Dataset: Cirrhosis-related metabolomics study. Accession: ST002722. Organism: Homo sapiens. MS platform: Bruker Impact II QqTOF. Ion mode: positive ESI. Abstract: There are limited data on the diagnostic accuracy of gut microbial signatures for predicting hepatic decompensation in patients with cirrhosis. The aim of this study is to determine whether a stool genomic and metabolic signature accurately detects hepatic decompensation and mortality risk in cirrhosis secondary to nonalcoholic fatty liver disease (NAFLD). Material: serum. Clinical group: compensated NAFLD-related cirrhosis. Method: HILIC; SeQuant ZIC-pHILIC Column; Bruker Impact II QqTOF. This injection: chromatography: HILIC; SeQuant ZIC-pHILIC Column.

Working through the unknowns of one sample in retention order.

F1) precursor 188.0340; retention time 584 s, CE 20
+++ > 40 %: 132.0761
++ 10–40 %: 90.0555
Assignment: Ion formula C5H11NNaO3S+; adduct and structure open. This ion alone may not settle the call. Some main peaks are unassigned, so the spectrum may be mixed. The spectrum may be mixed.

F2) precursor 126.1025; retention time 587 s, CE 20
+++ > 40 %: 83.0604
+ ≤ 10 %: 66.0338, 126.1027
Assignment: Likely formula C6H11N3 ([M+H]+, ion C6H12N3+). (p = 0.76).
Peak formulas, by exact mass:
- 66.0338 C4H4N+ loss of C2H8N2
- 83.0604 C4H7N2+ loss of C2H5N
- 126.1027 C6H12N3+ (precursor)

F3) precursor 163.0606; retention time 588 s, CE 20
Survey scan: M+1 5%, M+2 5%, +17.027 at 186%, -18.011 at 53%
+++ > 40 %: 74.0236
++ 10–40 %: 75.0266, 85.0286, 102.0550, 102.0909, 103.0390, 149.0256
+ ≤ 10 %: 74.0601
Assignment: Ion formula C6H11O5+; adduct and structure open. This ion alone may not settle the call. Some main peaks are unassigned, so the spectrum may be mixed.

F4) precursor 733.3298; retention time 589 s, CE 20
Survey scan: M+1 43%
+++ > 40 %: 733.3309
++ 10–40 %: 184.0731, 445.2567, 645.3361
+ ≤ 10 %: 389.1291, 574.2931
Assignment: Reads as multiply charged ion. This ion alone may not settle the call. (p = 0.90)

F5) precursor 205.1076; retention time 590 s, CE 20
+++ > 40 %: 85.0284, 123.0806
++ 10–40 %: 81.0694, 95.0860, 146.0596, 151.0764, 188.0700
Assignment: Tentative composition C9H17O5+. A better scan would help confirm this. (p = 0.76).
Peak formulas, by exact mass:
- 81.0694 C6H9+
- 85.0284 C4H5O2+
- 95.0860 C7H11+
- 123.0806 C8H11O+ loss of CH6O4
- 151.0764 C9H11O2+ loss of 3 H2O

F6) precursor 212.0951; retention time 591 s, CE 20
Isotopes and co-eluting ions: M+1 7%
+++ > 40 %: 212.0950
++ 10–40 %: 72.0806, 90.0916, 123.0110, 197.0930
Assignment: Tentative composition C7H18NO4S+. Class: Organic sulfonic acids and derivatives. (p = 0.61).
Possible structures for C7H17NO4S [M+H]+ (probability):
- 45% C[N+](C)(CCO)CCCS(=O)(=O)[O-]
- 55% none of these
Peak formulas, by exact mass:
- 72.0806 C4H10N+
- 90.0916 C4H12NO+
- 123.0110 C3H7O3S+ loss of C4H11NO
- 212.0950 C7H18NO4S+ (precursor)

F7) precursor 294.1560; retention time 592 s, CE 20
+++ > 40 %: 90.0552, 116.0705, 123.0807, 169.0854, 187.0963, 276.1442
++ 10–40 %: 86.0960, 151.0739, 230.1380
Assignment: Tentative composition C12H24NO7+. (p = 0.59).
Peak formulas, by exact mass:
- 86.0960 C5H12N+
- 90.0552 C3H8NO2+
- 116.0705 C5H10NO2+
- 123.0807 C8H11O+
- 151.0739 C9H11O2+
- 169.0854 C9H13O3+
- 187.0963 C9H15O4+
- 230.1380 C11H20NO4+ loss of CH2O2 + H2O
- 276.1442 C12H22NO6+ loss of H2O

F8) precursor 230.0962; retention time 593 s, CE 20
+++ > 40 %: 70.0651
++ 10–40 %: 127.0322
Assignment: Ion formula C9H16N3O2S+; adduct and structure open. Class: Carboxylic acids and derivatives. A better scan would help confirm this. (p = 0.98).
Peak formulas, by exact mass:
- 70.0651 C4H8N+
- 127.0322 C5H7N2S+

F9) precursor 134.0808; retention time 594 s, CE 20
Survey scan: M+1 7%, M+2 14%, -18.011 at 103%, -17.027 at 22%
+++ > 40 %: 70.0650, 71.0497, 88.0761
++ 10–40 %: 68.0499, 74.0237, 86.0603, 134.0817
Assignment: Likely NC(CCCO)C(=O)O (C5H11NO3, [M+H]+). Class: Carboxylic acids and derivatives. (p = 0.72).
Possible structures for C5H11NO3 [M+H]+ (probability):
- 72% NC(CCCO)C(=O)O
- 28% none of these
Peak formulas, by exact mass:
- 68.0499 C4H6N+ loss of CH6O3
- 70.0650 C4H8N+ loss of CH2O2 + H2O
- 71.0497 C4H7O+ loss of CH5NO2
- 74.0237 C2H4NO2+ loss of C3H8O
- 86.0603 C4H8NO+ loss of CH4O2
- 88.0761 C4H10NO+ loss of CH2O2
- 134.0817 C5H12NO3+ (precursor)

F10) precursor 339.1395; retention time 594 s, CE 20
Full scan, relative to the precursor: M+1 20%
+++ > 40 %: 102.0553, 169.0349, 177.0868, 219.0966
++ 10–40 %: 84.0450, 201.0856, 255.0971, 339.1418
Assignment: Losses from the precursor: C6H10O5 to 177.0868. Fragments with one fitting formula: 102.0553 C4H8NO2+, 84.0450 C4H6NO+. Often a marker: 84.0450 (glutamate or glutamine fragment); isomers are possible.

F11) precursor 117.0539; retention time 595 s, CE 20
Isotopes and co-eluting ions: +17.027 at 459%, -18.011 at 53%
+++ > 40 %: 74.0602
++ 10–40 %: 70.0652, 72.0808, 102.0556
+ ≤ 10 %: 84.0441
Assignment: Not annotated.

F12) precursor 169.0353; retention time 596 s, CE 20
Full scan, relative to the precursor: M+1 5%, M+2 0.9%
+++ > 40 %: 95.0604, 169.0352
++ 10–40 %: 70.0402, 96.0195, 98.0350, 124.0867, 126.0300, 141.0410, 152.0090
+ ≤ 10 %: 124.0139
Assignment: Ion formula C5H5N4O3+; adduct and structure open. Class: Imidazopyrimidines. A better scan would help confirm this. (p = 0.98).
Peak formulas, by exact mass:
- 96.0195 C3H2N3O+ loss of C2H3NO2
- 98.0350 C3H4N3O+ loss of C2HNO2
- 124.0139 C4H2N3O2+ loss of CH3NO
- 126.0300 C4H4N3O2+ loss of HNCO
- 141.0410 C4H5N4O2+ loss of CO
- 169.0352 C5H5N4O3+ (precursor)

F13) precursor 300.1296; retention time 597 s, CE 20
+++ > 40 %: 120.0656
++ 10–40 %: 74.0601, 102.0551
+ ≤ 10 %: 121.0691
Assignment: Losses from the precursor: C6H12O6 to 120.0656. Fragments with one fitting formula: 102.0551 C4H8NO2+, 74.0601 C3H8NO+.

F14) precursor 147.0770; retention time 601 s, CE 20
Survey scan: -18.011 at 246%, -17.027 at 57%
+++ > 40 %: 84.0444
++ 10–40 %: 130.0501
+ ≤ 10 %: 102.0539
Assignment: Likely Glutamine, NC(=O)CCC(N)C(=O)O (C5H10N2O3, [M+H]+). Class: Carboxylic acids and derivatives. A better scan would help confirm this. (p = 0.85).
Possible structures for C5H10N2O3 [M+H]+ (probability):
- 85% Glutamine, NC(=O)CCC(N)C(=O)O
- 15% none of these
Peak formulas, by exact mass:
- 84.0444 C4H6NO+ loss of CH5NO2
- 102.0539 C4H8NO2+ loss of CH3NO
- 130.0501 C5H8NO3+ loss of NH3

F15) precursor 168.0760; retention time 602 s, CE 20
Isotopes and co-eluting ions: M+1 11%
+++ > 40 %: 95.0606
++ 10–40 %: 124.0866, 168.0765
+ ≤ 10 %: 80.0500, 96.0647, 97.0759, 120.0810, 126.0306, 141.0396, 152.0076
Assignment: Likely Spinacine, O=C(O)C1Cc2[nH]cnc2CN1 (C7H9N3O2, [M+H]+). Class: Carboxylic acids and derivatives. (p = 0.84).
Possible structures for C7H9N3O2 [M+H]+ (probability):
- 84% Spinacine, O=C(O)C1Cc2[nH]cnc2CN1
- 16% none of these
Peak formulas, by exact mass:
- 95.0606 C5H7N2+ loss of C2H3NO2
- 124.0866 C6H10N3+ loss of CO2
- 168.0765 C7H10N3O2+ (precursor)

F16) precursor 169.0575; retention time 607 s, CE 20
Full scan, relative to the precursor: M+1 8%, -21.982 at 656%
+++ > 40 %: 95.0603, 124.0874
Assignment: Likely Glutamine, NC(=O)CCC(N)C(=O)O (C5H10N2O3, [M+Na]+). Class: Carboxylic acids and derivatives. This ion alone may not settle the call. (p = 0.85).
Peak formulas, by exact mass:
- 95.0603 C5H7N2+ loss of H3NaO3

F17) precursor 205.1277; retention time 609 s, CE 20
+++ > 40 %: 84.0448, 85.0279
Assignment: Tentative composition C7H17N4O3+. A better scan would help confirm this. (p = 0.70).
Peak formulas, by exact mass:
- 84.0448 C4H6NO+
- 85.0279 C4H5O2+

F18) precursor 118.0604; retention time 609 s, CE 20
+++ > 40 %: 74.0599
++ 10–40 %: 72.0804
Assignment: Ion formula C3H8N3O2+; adduct and structure open. A better scan would help confirm this. The spectrum may be mixed.

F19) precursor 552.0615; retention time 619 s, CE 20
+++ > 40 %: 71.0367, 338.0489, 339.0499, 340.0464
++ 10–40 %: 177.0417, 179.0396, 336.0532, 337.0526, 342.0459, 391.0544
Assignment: Formula candidates: C14H24N3O16P2+ 0.20.

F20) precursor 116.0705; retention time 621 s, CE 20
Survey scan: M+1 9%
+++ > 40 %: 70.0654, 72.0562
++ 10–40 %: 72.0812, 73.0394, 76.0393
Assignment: Likely formula C5H9NO2 ([M+H]+, ion C5H10NO2+). (p = 0.89).
Possible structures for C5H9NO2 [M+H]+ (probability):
- 30% 2-(propan-2-ylideneamino)acetic acid, CC(C)=NCC(=O)O
- 4% Proline, O=C(O)C1CCCN1
- 66% none of these
Peak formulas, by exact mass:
- 70.0654 C4H8N+ loss of CH2O2
- 72.0812 C4H10N+ loss of CO2
- 76.0393 C2H6NO2+ loss of C3H4

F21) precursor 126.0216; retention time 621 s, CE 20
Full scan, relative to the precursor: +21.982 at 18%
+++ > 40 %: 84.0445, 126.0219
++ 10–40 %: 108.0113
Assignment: Tentative composition C2H8NO3S+. Some main peaks are unassigned, so the spectrum may be mixed.

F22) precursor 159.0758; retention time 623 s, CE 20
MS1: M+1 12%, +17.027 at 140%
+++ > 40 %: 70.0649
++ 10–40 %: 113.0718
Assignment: Likely formula C6H10N2O3 ([M+H]+, ion C6H11N2O3+). (p = 0.99).
Possible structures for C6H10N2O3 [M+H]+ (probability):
- 6% 6-methyl-2-oxo-1,3-diazinane-4-carboxylic acid, CC1CC(C(=O)O)NC(=O)N1
- 4% 2-oxo-1,3-diazepane-4-carboxylic acid, O=C1NCCCC(C(=O)O)N1
- 90% none of these
Peak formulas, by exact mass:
- 70.0649 C4H8N+ loss of C2H3NO3
- 113.0718 C5H9N2O+ loss of CH2O2

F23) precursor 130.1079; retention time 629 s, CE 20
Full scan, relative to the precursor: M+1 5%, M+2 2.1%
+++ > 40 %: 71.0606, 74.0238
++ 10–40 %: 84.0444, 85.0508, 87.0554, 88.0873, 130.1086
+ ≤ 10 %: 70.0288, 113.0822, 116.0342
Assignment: Likely formula C4H11N5 ([M+H]+, ion C4H12N5+). Class: Organonitrogen compounds. (p = 0.85).
Peak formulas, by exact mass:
- 71.0606 C3H7N2+ loss of CH5N3
- 88.0873 C3H10N3+ loss of CH2N2
- 113.0822 C4H9N4+ loss of NH3
- 130.1086 C4H12N5+ (precursor)

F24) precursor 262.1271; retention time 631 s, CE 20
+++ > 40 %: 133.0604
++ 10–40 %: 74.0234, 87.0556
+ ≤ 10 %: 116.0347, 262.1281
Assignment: Tentative composition C11H20NO6+. A better scan would help confirm this. Some main peaks are unassigned, so the spectrum may be mixed.

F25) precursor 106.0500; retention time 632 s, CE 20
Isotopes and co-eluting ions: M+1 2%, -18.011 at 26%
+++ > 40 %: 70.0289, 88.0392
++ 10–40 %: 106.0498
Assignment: Likely SERINE, NC(CO)C(=O)O (C3H7NO3, [M+H]+). (p = 0.75).
Possible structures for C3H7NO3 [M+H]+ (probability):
- 75% SERINE, NC(CO)C(=O)O
- 25% none of these
Peak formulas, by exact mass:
- 70.0289 C3H4NO+ loss of 2 H2O
- 88.0392 C3H6NO2+ loss of H2O
- 106.0498 C3H8NO3+ (precursor)

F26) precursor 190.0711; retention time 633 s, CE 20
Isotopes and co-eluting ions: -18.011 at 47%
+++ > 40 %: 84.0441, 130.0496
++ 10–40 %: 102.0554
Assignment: Likely formula C7H11NO5 ([M+H]+, ion C7H12NO5+). Class: Carboxylic acids and derivatives. (p = 0.99).
Possible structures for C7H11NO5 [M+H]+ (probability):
- 48% N-acetyl-dl-glutamic acid, CC(=O)NC(CCC(=O)O)C(=O)O
- 52% none of these
Peak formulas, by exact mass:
- 84.0441 C4H6NO+
- 102.0554 C4H8NO2+ loss of C3H4O3
- 130.0496 C5H8NO3+ loss of C2H4O2

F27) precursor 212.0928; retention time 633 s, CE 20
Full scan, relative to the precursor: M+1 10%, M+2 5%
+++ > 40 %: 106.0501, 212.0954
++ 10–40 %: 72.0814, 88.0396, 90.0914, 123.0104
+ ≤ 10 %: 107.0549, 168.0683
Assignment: [M+H]+ of C7H17NO4S; best candidate, uncertain: C[N+](C)(CCO)CCCS(=O)(=O)[O-]. (p = 0.65).
Possible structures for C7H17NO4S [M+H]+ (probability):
- 65% C[N+](C)(CCO)CCCS(=O)(=O)[O-]
- 35% none of these
Peak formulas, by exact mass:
- 72.0814 C4H10N+
- 88.0396 C3H6NO2+
- 90.0914 C4H12NO+
- 106.0501 C3H8NO3+
- 123.0104 C3H7O3S+ loss of C4H11NO
- 168.0683 C5H14NO3S+ loss of C2H4O
- 212.0954 C7H18NO4S+ (precursor)

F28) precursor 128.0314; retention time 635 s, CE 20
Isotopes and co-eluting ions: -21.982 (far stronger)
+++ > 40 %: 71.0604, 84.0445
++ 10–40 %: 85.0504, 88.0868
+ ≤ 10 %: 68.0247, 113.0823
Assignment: Ion formula C3H7NNaO3+; adduct and structure open. This ion alone may not settle the call.

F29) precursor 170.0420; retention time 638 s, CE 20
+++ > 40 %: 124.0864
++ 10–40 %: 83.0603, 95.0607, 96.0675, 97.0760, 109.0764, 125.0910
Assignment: Tentative composition C5H9NNaO4+. A better scan would help confirm this. Some main peaks are unassigned, so the spectrum may be mixed. The spectrum may be mixed.

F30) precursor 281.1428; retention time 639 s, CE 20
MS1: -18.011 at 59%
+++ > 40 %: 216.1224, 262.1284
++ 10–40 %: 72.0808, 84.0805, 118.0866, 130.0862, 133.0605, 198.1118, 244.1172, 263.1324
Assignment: Likely formula C11H21NO7 ([M+H]+, ion C11H22NO7+). What was isolated is the M+1 isotope of that ion. (p = 0.76)
